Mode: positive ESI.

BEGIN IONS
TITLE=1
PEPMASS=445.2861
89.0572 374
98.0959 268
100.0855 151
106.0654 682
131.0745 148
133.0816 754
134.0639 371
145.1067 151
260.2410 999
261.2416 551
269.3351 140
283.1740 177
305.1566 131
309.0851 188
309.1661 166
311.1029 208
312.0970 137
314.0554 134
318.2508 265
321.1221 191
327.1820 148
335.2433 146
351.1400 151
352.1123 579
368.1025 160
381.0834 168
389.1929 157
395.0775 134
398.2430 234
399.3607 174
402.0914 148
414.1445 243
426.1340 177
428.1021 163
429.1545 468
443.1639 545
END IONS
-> Low-mass fragments fit 106.0654 C7H8N+, 98.0959 C6H12N+. tR 596 s.

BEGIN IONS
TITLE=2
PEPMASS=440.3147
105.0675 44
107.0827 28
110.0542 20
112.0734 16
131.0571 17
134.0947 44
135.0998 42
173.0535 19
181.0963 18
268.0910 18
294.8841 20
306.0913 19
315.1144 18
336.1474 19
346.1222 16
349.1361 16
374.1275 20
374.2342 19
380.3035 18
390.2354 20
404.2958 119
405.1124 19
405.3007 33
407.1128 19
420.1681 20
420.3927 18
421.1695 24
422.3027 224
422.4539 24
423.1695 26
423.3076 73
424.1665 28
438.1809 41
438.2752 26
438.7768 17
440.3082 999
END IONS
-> Precursor loses H2O to 422.3027. Ranked ion formulas (unconfirmed): C28H42NO3+, score 0.90. If right, neutral C28H41NO3, [M+H]+. Under C28H42NO3+: fragment formulas: 422.3027 C28H40NO2+, 404.2958 C28H38NO+, 135.0998 C6H15O3+, 134.0947 C9H12N+, 112.0734 C6H10NO+. tR 594 s.

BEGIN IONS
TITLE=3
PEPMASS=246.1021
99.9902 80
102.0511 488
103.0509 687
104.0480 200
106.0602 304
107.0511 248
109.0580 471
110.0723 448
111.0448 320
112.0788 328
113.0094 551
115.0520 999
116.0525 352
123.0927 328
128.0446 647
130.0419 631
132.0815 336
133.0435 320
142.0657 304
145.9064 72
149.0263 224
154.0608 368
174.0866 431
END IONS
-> Low-mass fragments fit 123.0927 C7H11N2+, 111.0448 C6H7O2+. tR 638 s.

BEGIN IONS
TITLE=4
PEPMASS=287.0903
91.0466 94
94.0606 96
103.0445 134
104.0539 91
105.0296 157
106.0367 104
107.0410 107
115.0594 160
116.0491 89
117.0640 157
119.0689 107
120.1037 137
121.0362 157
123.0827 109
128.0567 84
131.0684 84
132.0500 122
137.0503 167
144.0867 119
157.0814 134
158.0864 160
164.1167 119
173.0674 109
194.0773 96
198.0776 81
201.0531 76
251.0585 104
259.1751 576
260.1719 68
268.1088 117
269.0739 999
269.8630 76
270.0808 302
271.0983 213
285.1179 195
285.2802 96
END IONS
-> Low-mass fragments fit 119.0689 C5H11O3+, 117.0640 C4H9N2O2+. tR 606 s.

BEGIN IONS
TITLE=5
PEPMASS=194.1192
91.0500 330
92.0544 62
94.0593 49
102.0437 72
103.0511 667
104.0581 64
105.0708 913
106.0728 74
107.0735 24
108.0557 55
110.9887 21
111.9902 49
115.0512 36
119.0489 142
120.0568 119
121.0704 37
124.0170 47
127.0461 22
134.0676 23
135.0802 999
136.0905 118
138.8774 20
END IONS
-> Ion formula probably C11H16NO2+. Estimated probability 0.75. tR 618 s.
Annotated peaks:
  105.0708: C8H9+ (loss of C3H7NO2)
  119.0489: C8H7O+ (loss of C3H9NO)
  135.0802: C9H11O+ (loss of C2H5NO)

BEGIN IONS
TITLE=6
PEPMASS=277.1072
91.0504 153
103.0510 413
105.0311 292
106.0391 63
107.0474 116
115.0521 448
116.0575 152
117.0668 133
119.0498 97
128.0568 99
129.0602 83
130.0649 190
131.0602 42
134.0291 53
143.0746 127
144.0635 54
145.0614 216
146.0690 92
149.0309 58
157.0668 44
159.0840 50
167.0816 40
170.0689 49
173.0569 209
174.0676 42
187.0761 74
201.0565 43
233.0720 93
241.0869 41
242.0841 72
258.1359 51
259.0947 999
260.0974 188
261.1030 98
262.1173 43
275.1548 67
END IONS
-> Precursor loses H2O to 259.0947, C6H10O5 to 115.0521. Low-mass fragments fit 130.0649 C9H8N+. tR 595 s.

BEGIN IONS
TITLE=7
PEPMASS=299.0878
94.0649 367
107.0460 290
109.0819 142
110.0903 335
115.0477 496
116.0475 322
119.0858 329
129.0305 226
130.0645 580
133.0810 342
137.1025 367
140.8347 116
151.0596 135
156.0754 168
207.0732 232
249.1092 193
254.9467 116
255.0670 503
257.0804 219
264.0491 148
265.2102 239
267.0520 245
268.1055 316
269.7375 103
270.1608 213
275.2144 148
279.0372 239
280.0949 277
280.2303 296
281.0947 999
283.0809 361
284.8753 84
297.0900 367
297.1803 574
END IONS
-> Precursor loses H2O + NH3 to 264.0491. Low-mass fragments fit 94.0649 C6H8N+. tR 599 s.

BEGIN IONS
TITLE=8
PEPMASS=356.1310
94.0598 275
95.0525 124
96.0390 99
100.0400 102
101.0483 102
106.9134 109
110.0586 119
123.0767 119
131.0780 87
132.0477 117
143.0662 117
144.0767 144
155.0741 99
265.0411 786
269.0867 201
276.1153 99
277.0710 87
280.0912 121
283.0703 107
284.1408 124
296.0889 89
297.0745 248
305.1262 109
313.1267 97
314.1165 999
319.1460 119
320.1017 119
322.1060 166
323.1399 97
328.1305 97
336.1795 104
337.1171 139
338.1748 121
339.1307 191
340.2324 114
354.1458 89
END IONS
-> Precursor loses C2H2O to 314.1165. Low-mass fragments fit 100.0400 C4H6NO2+. tR 603 s.

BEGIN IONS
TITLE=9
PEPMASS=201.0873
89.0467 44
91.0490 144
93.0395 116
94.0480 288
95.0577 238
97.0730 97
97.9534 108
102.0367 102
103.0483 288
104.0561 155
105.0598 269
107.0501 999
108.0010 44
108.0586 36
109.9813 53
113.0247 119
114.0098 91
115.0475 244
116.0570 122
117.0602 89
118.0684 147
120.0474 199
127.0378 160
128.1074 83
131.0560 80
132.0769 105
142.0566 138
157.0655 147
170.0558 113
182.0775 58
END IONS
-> Ranked ion formulas (unconfirmed): C8H13N2O4+, score 0.17. tR 603 s.

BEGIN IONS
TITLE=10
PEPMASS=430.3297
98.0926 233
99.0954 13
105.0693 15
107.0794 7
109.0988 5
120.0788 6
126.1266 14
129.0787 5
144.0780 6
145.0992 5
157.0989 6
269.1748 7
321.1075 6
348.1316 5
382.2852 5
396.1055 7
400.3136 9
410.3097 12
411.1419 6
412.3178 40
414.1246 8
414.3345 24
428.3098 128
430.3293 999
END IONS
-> Precursor loses H2O to 412.3178. Low-mass fragments fit 126.1266 C8H16N+. tR 629 s.

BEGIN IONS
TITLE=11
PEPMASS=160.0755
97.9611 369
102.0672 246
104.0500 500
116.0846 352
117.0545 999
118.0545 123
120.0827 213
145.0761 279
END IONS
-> Ion C10H10NO+, likely [M+H]+ of C10H9NO; structure open. Much of the strong signal is not assigned to this ion. tR 635 s.

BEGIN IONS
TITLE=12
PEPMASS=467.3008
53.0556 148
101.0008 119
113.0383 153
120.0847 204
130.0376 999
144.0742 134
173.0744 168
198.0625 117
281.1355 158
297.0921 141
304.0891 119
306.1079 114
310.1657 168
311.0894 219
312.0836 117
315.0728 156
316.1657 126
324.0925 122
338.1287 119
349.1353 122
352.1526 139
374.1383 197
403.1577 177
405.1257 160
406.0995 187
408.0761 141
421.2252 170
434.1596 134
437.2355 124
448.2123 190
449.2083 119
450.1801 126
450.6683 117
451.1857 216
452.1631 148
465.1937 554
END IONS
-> Low-mass fragments fit 113.0383 C9H5+. tR 610 s.

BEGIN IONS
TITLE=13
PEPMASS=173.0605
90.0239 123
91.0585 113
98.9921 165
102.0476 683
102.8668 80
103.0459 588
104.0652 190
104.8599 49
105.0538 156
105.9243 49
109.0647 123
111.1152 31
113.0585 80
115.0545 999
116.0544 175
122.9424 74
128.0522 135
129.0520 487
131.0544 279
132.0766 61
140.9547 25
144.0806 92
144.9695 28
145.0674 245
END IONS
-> Ion C11H9O2+, likely [M+H]+ of C11H8O2; structure open. Much of the strong signal is not assigned to this ion. tR 617 s.

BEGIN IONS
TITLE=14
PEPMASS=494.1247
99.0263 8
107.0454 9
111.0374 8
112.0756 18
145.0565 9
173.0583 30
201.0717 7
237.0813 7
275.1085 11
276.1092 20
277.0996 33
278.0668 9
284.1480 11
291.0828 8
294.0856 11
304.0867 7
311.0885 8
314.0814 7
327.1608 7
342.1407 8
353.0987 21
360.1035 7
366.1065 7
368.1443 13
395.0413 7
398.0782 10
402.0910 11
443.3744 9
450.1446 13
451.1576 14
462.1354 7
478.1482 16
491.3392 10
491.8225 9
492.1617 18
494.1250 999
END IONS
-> Ranked ion formulas (unconfirmed): C24H25NNaO7S+, score 0.09. tR 612 s.

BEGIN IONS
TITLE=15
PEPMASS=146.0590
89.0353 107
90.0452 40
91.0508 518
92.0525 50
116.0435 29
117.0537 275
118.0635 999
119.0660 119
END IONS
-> Ion formula probably C9H8NO+. The call may need more than this one scan. Much of the strong signal is not assigned to this ion. tR 593 s.

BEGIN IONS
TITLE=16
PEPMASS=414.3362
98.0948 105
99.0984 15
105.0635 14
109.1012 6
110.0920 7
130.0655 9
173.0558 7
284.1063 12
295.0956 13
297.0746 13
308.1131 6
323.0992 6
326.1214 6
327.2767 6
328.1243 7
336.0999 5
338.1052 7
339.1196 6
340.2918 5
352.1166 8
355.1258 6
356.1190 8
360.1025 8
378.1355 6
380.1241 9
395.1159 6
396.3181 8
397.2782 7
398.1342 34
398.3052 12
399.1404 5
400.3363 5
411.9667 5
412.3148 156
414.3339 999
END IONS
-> Ion formula probably C27H44NO2+. tR 622 s.

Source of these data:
Sample origin: Bacteria (unidentified marine isolate)
Mass spectrometer: micrOTOF-Q II
Preparation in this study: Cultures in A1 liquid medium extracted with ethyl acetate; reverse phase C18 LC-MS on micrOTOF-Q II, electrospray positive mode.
Sample: insecticidal activity class: B; medium: A1 liquid medium; method: C18 reverse phase, ESI positive, micrOTOF-Q II; extract: ethyl acetate; material: bacterial culture extract
Dataset: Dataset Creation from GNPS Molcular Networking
